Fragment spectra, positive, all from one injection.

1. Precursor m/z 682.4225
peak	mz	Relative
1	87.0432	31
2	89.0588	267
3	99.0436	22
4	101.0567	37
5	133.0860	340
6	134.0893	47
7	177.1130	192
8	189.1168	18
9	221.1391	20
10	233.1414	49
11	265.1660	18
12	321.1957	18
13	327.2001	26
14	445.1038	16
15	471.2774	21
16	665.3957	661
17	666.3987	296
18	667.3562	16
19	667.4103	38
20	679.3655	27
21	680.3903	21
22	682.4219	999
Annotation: Ion C29H64NO16+, likely [M+NH4]+ of C29H60O16; structure open. Retention time: 2.8 min.

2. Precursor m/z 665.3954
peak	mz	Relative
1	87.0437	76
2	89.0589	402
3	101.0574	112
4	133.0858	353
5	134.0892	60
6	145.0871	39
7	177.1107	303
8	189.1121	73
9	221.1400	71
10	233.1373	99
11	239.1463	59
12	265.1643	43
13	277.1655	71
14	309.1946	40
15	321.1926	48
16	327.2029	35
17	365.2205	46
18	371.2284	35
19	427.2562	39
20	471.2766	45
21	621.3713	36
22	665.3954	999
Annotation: Ion C29H61O16+, likely [M+H]+ of C29H60O16; structure open. Retention time: 2.8 min.
Fragment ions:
- m/z 87.0437 C4H7O2+
- m/z 89.0589 C4H9O2+
- m/z 133.0858 C6H13O3+
- m/z 177.1107 C8H17O4+
- m/z 189.1121 C9H17O4+
- m/z 233.1373 C11H21O5+
- m/z 265.1643 C12H25O6+
- m/z 471.2766 C21H43O11+
- m/z 665.3954 precursor

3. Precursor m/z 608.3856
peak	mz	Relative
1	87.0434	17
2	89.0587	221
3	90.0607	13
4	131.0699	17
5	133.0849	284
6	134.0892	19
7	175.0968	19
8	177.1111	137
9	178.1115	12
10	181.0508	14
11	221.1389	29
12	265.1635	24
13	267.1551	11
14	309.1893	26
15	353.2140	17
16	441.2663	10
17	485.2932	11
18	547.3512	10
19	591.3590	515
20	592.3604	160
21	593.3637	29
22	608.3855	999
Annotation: Ion formula C26H58NO14+; adduct and structure open. This scan alone may not settle the call. Retention time: 2.8 min.

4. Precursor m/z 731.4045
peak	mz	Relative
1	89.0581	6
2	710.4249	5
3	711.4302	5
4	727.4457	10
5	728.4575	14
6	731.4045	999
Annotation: Best ion formula, uncertain: C31H64NaO17+. Another ion of the same compound would help confirm this. Retention time: 2.8 min.

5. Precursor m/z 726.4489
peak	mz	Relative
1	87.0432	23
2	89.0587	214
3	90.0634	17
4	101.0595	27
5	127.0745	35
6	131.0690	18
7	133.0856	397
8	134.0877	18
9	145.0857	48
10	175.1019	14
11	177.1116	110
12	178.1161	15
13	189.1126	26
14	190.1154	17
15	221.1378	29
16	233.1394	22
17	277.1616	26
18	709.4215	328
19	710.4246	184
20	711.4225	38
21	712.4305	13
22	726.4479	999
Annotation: Ion C31H68NO17+, likely [M+NH4]+ of C31H64O17; structure open. Retention time: 2.8 min.
Possible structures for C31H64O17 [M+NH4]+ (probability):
- OCCOCCOCCOCCOCCOCCOCCOCC(O)COCCOCCOCCOCCOCCOCCOCCO (in silico), p=0.10
- other, p=0.90
Fragment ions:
- m/z 87.0432 C4H7O2+
- m/z 89.0587 C4H9O2+
- m/z 101.0595 C5H9O2+
- m/z 127.0745 C7H11O2+
- m/z 131.0690 C6H11O3+
- m/z 133.0856 C6H13O3+
- m/z 145.0857 C7H13O3+
- m/z 177.1116 C8H17O4+
- m/z 221.1378 C10H21O5+
- m/z 709.4215 C31H65O17+ loss of NH3
- m/z 726.4479 precursor

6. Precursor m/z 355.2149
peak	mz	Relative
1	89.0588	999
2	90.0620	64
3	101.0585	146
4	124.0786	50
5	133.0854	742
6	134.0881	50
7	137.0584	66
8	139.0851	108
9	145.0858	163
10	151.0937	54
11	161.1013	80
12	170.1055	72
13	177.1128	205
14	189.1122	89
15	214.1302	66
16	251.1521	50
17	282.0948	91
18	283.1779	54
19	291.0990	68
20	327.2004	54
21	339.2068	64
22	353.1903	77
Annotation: Fragments with one fitting formula: 145.0858 C7H13O3+, 133.0854 C6H13O3+, 89.0588 C4H9O2+. Often a marker: 133.0854 (polyethylene glycol unit), 89.0588 (polyethylene glycol unit); isomers are possible. No confident formula. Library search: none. Retention time: 2.8 min.

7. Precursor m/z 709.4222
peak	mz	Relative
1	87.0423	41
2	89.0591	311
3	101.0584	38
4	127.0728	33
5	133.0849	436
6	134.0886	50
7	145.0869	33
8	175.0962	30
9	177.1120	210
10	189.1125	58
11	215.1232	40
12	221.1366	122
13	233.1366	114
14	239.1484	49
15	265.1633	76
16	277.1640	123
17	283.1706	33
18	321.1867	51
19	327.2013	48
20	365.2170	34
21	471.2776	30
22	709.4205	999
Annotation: Ion C31H65O17+, likely [M+H]+ of C31H64O17; structure open. Retention time: 2.8 min.
Fragment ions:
- m/z 89.0591 C4H9O2+
- m/z 101.0584 C5H9O2+
- m/z 133.0849 C6H13O3+
- m/z 175.0962 C8H15O4+
- m/z 177.1120 C8H17O4+
- m/z 221.1366 C10H21O5+
- m/z 233.1366 C11H21O5+
- m/z 239.1484 C10H23O6+
- m/z 265.1633 C12H25O6+
- m/z 277.1640 C13H25O6+
- m/z 327.2013 C14H31O8+
- m/z 365.2170 C17H33O8+
- m/z 471.2776 C21H43O11+
- m/z 709.4205 precursor

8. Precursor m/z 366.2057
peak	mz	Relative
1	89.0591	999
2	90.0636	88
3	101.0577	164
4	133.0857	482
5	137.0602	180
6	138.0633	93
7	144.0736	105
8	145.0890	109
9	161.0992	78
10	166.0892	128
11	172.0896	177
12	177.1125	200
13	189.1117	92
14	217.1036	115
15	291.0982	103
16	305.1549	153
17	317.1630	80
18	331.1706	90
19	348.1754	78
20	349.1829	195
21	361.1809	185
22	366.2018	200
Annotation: Fragments with one fitting formula: 133.0857 C6H13O3+, 89.0591 C4H9O2+. Often a marker: 133.0857 (polyethylene glycol unit), 89.0591 (polyethylene glycol unit); isomers are possible. Candidate ion formulas, none certain: C15H32N3O5S+ (score 0.23, explains 51%). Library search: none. Retention time: 2.8 min.

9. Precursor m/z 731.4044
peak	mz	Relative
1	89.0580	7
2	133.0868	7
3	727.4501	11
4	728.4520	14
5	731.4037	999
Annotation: Best ion formula, uncertain: C31H64NaO17+. Another ion of the same compound would help confirm this. Retention time: 2.8 min.

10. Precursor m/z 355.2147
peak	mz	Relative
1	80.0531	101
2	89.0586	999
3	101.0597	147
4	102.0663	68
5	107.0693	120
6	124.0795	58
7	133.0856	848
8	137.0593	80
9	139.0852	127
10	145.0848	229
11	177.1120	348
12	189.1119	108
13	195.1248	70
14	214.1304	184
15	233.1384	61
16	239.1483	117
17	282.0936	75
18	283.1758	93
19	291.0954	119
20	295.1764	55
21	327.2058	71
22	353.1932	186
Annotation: Fragments with one fitting formula: 133.0856 C6H13O3+, 107.0693 C4H11O3+, 101.0597 C5H9O2+, 89.0586 C4H9O2+. Often a marker: 133.0856 (polyethylene glycol unit), 89.0586 (polyethylene glycol unit); isomers are possible. No confident formula. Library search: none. Retention time: 2.8 min.

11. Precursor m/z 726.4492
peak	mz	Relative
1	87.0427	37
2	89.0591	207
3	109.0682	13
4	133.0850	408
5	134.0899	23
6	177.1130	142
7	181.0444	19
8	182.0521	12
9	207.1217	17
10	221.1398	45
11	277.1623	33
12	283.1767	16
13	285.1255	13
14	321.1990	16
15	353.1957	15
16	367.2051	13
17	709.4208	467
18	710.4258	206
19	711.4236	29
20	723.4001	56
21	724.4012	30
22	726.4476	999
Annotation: Ion C31H68NO17+, likely [M+NH4]+ of C31H64O17; structure open. Retention time: 2.8 min.
Possible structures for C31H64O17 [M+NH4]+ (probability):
- OCCOCCOCCOCCOCCOCCOCCOCC(O)COCCOCCOCCOCCOCCOCCOCCO (in silico), p=0.10
- other, p=0.90
Fragment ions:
- m/z 87.0427 C4H7O2+
- m/z 89.0591 C4H9O2+
- m/z 133.0850 C6H13O3+
- m/z 277.1623 C13H25O6+
- m/z 709.4208 C31H65O17+ loss of NH3
- m/z 726.4476 precursor

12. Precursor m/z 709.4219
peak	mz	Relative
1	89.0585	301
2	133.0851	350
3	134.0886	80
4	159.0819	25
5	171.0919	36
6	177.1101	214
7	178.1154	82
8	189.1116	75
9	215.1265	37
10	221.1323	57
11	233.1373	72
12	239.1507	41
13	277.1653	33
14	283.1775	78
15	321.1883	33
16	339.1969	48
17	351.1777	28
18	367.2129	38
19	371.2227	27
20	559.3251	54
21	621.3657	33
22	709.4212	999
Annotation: Best ion formula, uncertain: C31H65O17+. Another ion of the same compound would help confirm this. Retention time: 2.8 min.
Fragment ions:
- m/z 89.0585 C4H9O2+
- m/z 133.0851 C6H13O3+
- m/z 189.1116 C9H17O4+
- m/z 215.1265 C11H19O4+
- m/z 221.1323 C17H17+
- m/z 233.1373 C11H21O5+
- m/z 321.1883 C15H29O7+
- m/z 351.1777 C19H27O6+
- m/z 621.3657 C27H57O15+ loss of C4H8O2
- m/z 709.4212 precursor

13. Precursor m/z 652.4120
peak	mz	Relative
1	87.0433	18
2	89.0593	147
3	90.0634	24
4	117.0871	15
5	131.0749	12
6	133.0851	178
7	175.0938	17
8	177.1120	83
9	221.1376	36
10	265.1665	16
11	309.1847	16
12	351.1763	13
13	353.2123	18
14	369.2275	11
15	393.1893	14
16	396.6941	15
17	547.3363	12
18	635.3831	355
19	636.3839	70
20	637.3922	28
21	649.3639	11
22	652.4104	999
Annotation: [M+NH4]+ of C28H58O15, probably HO-PEG14-OH, OCCOCCOCCOCCOCCOCCOCCOCCOCCOCCOCCOCCOCCOCCO. Retention time: 2.9 min.
Possible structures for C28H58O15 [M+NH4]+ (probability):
- HO-PEG14-OH, OCCOCCOCCOCCOCCOCCOCCOCCOCCOCCOCCOCCOCCOCCO, p=0.81
- other, p=0.19
Fragment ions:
- m/z 87.0433 C4H7O2+
- m/z 89.0593 C4H9O2+
- m/z 133.0851 C6H13O3+
- m/z 177.1120 C8H17O4+
- m/z 221.1376 C10H21O5+
- m/z 309.1847 C21H25O2+
- m/z 635.3831 C28H59O15+ loss of NH3
- m/z 652.4104 precursor

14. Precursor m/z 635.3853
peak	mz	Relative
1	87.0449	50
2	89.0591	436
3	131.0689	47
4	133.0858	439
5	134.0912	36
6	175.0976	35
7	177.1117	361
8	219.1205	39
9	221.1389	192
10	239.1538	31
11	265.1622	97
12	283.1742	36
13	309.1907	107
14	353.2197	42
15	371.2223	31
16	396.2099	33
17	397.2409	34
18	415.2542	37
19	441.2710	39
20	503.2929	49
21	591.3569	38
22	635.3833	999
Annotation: Tentatively HO-PEG14-OH, OCCOCCOCCOCCOCCOCCOCCOCCOCCOCCOCCOCCOCCOCCO (C28H58O15, [M+H]+). Retention time: 2.9 min.
Possible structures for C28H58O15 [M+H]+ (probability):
- HO-PEG14-OH, OCCOCCOCCOCCOCCOCCOCCOCCOCCOCCOCCOCCOCCOCCO, p=0.66
- other, p=0.34
Fragment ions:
- m/z 89.0591 C4H9O2+
- m/z 131.0689 C6H11O3+
- m/z 133.0858 C6H13O3+
- m/z 177.1117 C8H17O4+
- m/z 265.1622 C12H25O6+
- m/z 283.1742 C12H27O7+
- m/z 309.1907 C14H29O7+
- m/z 397.2409 C18H37O9+
- m/z 591.3569 C26H55O14+ loss of C2H4O
- m/z 635.3833 precursor

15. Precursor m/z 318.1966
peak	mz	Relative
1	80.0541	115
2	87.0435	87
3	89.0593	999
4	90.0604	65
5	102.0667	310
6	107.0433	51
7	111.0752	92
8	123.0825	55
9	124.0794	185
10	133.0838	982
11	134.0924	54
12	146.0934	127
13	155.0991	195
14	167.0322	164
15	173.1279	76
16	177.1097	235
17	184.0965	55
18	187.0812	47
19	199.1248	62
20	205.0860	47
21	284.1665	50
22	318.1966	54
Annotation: Fragments with one fitting formula: 173.1279 C8H17N2O2+, 89.0593 C4H9O2+, 87.0435 C4H7O2+. Often a marker: 89.0593 (polyethylene glycol unit); isomers are possible. No confident formula. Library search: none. Retention time: 2.9 min.
